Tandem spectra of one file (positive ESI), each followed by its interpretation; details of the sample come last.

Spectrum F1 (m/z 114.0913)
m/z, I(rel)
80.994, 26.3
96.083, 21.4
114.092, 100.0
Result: Tentative composition C6H12NO+. This ion alone may not settle the call. Retention 8.8 min.

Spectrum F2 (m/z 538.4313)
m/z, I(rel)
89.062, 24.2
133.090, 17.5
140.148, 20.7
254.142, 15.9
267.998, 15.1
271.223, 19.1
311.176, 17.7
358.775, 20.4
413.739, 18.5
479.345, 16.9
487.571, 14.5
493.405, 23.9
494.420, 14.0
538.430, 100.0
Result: Tentative composition C28H60NO8+. This spectrum alone may not be enough to confirm it. Some main peaks are unassigned, so the spectrum may be mixed. Retention 8.3 min.

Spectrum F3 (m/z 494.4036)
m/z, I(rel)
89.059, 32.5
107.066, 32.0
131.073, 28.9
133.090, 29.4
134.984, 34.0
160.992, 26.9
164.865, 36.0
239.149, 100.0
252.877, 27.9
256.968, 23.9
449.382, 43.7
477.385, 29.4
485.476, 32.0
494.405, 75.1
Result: Mass differences fit CH3NO to 449.382. Fragments with one fitting formula: 89.059 C4H9O2+. Often a marker: 89.059 (polyethylene glycol unit); isomers are possible. Retention 8.4 min.

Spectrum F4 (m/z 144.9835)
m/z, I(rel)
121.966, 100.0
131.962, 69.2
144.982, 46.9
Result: Reads as inorganic or metal-containing ion. Retention 8.7 min.

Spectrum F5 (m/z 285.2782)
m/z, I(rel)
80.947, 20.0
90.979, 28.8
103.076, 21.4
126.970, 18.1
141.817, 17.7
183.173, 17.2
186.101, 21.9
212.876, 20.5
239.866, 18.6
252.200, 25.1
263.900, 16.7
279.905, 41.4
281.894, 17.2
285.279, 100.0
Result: Tentative composition C18H37O2+. A better scan would help confirm this. Some main peaks are unassigned, so the spectrum may be mixed. Retention 8.5 min.

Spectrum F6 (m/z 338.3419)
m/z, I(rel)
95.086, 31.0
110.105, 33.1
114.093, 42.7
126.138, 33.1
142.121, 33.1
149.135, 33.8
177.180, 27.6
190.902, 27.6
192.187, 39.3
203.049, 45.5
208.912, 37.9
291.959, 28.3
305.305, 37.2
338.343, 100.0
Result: The ion is C22H44NO+. A better scan would help confirm this. Some main peaks are unassigned, so the spectrum may be mixed. Retention 8.7 min.

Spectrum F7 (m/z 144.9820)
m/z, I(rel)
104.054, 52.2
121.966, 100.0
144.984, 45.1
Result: Tentative composition C5H2N2NaS+. A better scan would help confirm this. Some main peaks are unassigned, so the spectrum may be mixed. Retention 8.5 min.

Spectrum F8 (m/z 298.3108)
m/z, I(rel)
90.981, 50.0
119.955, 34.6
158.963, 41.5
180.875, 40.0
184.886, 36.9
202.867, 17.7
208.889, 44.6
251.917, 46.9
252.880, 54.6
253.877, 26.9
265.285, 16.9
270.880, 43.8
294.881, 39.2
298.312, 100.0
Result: Tentative composition C19H40NO+. Some main peaks are unassigned, so the spectrum may be mixed. Retention 8.5 min.

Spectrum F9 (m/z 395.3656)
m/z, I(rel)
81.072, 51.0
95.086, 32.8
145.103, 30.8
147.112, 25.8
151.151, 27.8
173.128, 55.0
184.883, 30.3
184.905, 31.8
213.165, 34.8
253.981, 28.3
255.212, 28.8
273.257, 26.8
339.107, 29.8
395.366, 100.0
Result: Tentative composition C29H47+. A better scan would help confirm this. Some main peaks are unassigned, so the spectrum may be mixed. Retention 8.7 min.

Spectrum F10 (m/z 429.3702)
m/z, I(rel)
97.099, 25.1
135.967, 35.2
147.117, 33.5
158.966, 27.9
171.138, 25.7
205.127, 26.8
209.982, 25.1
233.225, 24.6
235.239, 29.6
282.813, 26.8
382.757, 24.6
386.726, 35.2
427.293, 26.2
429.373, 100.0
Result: Tentative composition C29H49O2+. A better scan would help confirm this. Some main peaks are unassigned, so the spectrum may be mixed. Retention 8.9 min.

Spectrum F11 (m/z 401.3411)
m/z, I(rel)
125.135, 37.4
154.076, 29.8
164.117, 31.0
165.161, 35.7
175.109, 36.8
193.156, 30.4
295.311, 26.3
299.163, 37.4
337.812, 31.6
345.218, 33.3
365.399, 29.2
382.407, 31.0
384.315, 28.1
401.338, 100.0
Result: Tentative composition C27H45O2+. A better scan would help confirm this. Some main peaks are unassigned, so the spectrum may be mixed. Retention 8.4 min.

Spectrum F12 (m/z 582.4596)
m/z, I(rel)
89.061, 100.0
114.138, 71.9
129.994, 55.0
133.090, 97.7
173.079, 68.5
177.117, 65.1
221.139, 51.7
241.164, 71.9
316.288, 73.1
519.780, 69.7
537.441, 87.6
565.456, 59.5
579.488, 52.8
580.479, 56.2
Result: Tentative composition C30H64NO9+. This spectrum alone may not be enough to confirm it. Some main peaks are unassigned, so the spectrum may be mixed. Retention 8.3 min.

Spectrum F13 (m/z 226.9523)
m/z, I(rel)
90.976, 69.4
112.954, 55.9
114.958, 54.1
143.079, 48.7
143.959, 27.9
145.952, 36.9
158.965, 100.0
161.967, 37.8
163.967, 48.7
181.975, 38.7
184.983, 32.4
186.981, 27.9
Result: Reads as inorganic or metal-containing ion. A better scan would help confirm this. Retention 8.9 min.

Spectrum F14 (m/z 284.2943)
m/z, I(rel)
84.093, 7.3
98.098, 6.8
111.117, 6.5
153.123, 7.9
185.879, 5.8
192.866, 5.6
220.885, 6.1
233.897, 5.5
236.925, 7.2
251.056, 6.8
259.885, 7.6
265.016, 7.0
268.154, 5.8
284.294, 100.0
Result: Tentative composition C18H38NO+. Retention 8.7 min.

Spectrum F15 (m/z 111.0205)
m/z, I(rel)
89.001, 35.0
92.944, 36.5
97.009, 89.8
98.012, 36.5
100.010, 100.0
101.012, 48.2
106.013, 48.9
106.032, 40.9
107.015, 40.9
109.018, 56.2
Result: Tentative composition C2H8O3P+. A better scan would help confirm this. Some main peaks are unassigned, so the spectrum may be mixed. Retention 8.5 min.

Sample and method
Sample origin: Homo sapiens
Acquired on: maXis
Time: week 1.5
Material: skin swab, Armpit
Treatment: no beauty products
Clinical group: healthy
Method: C18 positive ESI, maXis Q-TOF
Title: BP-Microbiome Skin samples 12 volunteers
